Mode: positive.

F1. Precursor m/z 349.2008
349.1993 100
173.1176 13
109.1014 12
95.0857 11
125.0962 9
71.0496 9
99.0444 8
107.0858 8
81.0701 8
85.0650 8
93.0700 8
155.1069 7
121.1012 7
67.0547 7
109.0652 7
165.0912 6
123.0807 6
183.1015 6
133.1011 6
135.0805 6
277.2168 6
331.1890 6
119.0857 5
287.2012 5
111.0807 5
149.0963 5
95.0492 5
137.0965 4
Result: Best ion formula, uncertain: C18H30NaO5+. RT 3.9 min.

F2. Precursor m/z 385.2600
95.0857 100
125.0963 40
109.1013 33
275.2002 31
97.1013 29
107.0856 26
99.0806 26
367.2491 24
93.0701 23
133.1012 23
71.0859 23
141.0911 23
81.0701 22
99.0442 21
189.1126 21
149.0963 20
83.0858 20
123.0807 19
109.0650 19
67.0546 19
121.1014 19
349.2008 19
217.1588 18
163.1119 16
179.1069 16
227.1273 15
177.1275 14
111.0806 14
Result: Losses from the precursor: H2O to 367.2491. Best ion formula, uncertain: C21H37O6+. RT 3.9 min.

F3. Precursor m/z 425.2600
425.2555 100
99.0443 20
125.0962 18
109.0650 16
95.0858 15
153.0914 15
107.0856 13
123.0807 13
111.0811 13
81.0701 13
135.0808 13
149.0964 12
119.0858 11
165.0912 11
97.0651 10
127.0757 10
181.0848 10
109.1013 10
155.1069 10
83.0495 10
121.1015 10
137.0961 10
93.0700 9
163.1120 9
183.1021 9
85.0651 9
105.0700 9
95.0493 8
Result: Fragments with one fitting formula: 119.0858 C9H11+, 111.0811 C7H11O+, 107.0856 C8H11+, 95.0858 C7H11+, 81.0701 C6H9+. No confident formula. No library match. RT 3.9 min.

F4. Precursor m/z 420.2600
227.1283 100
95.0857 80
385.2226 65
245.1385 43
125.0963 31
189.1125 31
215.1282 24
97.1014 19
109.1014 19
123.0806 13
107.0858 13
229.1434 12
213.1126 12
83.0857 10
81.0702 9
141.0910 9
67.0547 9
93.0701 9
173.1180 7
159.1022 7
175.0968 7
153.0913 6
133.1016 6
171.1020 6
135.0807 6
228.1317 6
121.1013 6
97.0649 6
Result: Losses from the precursor: H2O + NH3 to 385.2226. Best ion formula, uncertain: C20H38NO8+. RT 3.9 min.

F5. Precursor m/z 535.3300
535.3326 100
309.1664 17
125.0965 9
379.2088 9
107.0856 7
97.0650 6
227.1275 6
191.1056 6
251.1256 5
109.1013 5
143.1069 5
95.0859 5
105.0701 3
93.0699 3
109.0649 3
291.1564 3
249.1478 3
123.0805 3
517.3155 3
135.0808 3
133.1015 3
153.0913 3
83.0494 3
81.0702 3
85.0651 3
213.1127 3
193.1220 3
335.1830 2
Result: Fragments with one fitting formula: 109.1013 C8H13+, 107.0856 C8H11+, 105.0701 C8H9+, 95.0859 C7H11+, 93.0699 C7H9+. No confident formula. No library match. RT 3.9 min.

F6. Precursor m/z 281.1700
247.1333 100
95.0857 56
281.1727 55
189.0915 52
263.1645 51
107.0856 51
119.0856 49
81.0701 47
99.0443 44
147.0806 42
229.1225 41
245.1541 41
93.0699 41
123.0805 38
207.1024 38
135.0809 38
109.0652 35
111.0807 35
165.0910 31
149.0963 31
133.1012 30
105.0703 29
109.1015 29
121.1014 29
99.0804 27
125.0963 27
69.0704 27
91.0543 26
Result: Best ion formula, uncertain: C14H26NaO4+. A better scan would help confirm this. RT 3.9 min.
Candidates for C14H26O4 [M+Na]+, with the chance of each: Tetradecanedioic acid, O=C(O)CCCCCCCCCCCCC(=O)O 0.14; not listed 0.86

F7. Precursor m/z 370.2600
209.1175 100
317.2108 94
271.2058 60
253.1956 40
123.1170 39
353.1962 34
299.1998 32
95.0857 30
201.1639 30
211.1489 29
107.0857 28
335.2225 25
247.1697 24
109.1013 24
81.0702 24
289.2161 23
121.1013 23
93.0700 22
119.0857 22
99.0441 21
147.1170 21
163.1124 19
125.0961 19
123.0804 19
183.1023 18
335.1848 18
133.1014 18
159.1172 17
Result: Losses from the precursor: H2O + NH3 to 335.2225. Best ion formula, uncertain: C20H36NO5+. RT 3.9 min.

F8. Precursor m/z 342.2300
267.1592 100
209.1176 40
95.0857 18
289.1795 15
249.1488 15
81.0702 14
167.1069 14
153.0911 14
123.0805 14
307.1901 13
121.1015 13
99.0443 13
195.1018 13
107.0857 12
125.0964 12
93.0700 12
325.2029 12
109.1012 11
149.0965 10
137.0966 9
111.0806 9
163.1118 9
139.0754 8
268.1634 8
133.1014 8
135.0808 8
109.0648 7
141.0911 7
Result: Losses from the precursor: NH3 to 325.2029. Fragments with one fitting formula: 109.1012 C8H13+, 107.0857 C8H11+, 95.0857 C7H11+, 93.0700 C7H9+, 81.0702 C6H9+. No confident formula. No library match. RT 3.9 min.

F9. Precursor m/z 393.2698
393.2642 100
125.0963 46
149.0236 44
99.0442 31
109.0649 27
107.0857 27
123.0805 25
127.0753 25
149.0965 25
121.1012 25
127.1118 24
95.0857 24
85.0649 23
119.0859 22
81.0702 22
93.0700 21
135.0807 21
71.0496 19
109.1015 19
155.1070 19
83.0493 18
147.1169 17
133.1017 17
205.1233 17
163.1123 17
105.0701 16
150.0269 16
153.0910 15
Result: Fragments with one fitting formula: 119.0859 C9H11+, 107.0857 C8H11+, 95.0857 C7H11+, 93.0700 C7H9+, 81.0702 C6H9+. No confident formula. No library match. RT 3.9 min.

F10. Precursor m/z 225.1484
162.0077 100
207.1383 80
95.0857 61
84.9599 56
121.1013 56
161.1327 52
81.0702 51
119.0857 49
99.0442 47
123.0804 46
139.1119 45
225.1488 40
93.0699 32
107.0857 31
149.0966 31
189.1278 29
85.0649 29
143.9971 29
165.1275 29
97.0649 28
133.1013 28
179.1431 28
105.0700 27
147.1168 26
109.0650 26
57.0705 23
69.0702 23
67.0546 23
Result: Losses from the precursor: H2O to 207.1383, 2 H2O to 189.1278, C2H4O2 to 165.1275, CH2O2 + H2O to 161.1327. Ion C13H21O3+, likely [M+H]+ of C13H20O3; structure open. RT 3.9 min.

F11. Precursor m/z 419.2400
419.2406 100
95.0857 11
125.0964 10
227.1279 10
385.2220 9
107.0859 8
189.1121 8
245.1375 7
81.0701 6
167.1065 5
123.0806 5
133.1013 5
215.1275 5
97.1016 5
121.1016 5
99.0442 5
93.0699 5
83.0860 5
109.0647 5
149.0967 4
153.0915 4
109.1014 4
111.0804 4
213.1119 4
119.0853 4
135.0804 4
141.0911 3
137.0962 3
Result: Best ion formula, uncertain: C22H36NaO6+. This ion alone may not settle the call. RT 3.9 min.

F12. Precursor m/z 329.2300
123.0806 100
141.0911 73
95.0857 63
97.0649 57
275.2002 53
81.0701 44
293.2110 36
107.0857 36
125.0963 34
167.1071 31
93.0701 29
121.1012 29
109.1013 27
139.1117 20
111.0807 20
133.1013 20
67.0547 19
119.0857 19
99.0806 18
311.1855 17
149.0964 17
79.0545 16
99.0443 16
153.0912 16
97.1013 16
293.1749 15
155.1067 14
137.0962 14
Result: Losses from the precursor: 2 H2O to 293.2110, 3 H2O to 275.2002. A weak lead: FA 18:2;O3, C18H32O5, [M+H]+. RT 3.9 min.

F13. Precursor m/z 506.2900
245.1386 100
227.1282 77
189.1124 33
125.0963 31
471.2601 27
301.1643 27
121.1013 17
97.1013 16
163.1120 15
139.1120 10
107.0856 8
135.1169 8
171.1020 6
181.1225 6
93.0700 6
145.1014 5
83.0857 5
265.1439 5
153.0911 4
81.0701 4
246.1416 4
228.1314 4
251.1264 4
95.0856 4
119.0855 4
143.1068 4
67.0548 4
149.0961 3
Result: Fragments with one fitting formula: 145.1014 C11H13+, 135.1169 C10H15+, 107.0856 C8H11+, 97.1013 C7H13+, 93.0700 C7H9+. Ranked ion formulas (unconfirmed): C28H44NO5S+ (100% of fragment height). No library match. RT 3.9 min.

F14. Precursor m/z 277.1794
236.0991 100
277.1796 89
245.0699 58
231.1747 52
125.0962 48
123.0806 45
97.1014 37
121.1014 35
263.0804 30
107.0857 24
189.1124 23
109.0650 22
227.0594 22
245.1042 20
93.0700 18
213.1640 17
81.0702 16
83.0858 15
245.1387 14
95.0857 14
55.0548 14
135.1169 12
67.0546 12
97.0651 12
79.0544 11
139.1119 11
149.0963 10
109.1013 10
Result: Losses from the precursor: CH2O2 to 231.1747, CH2O2 + H2O to 213.1640. Composition C17H25O3+; not identified further. RT 3.9 min.
Candidates for C17H24O3 [M+H]+, with the chance of each: 13-Keto-8(14)-Podocarpen-18-oic acid, CC1(C(=O)O)CCCC2(C)C3CCC(=O)C=C3CCC12 0.44; not listed 0.56

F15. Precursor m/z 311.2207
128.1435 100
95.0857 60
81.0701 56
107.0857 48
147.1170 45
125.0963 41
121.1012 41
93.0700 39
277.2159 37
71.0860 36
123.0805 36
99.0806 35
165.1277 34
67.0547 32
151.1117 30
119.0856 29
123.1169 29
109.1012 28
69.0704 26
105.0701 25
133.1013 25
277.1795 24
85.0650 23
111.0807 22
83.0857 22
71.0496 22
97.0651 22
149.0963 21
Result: Ion C18H31O4+, likely [M+H]+ of C18H30O4; structure open. RT 3.9 min.

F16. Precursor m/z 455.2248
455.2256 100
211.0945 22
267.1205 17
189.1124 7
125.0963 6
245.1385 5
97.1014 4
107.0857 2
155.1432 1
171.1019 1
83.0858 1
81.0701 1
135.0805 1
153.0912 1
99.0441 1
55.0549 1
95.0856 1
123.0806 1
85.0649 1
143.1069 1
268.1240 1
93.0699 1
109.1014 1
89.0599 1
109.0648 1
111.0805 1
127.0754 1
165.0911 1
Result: Best ion formula, uncertain: C21H36NaO9+. RT 4.0 min.

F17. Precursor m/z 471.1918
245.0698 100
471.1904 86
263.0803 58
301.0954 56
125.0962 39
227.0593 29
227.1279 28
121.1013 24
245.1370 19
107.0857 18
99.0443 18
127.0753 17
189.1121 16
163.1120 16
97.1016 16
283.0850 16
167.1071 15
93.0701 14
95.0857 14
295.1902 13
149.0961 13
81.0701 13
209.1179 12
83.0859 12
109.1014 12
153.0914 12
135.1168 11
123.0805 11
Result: Fragments with one fitting formula: 107.0857 C8H11+, 97.1016 C7H13+, 95.0857 C7H11+, 93.0701 C7H9+, 81.0701 C6H9+. No confident formula. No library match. RT 4.0 min.

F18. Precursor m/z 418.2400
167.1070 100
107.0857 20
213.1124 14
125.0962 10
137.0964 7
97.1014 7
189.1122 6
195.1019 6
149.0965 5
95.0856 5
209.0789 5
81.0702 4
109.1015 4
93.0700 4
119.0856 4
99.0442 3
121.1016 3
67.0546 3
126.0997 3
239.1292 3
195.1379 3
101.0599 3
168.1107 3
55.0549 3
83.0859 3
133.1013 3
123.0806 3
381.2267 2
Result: Fragments with one fitting formula: 107.0857 C8H11+, 97.1014 C7H13+, 95.0856 C7H11+. No confident formula. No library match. RT 4.0 min.

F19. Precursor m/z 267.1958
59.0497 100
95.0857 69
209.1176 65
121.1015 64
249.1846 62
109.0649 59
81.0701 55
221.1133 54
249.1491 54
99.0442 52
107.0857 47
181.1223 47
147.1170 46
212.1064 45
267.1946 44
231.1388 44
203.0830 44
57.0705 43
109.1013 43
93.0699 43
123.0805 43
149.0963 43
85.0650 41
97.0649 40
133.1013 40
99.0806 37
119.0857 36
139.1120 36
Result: Losses from the precursor: H2O to 249.1846. Ion C16H27O3+, likely [M+H]+ of C16H26O3; structure open. RT 4.0 min.

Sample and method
Organism: Homo sapiens
Acquired on: Q Exactive
Study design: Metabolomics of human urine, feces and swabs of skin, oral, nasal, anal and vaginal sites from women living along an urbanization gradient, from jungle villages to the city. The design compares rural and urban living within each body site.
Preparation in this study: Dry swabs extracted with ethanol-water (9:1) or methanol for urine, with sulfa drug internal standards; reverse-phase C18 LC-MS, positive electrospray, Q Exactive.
Clinical group: healthy
Extract: ethanol-water (9:1)
Material: vagina
Method: C18 positive ESI, Q Exactive
Title: Amerindians UrbanizationGradient
Tags: feces, urine, skin, urban
Accession: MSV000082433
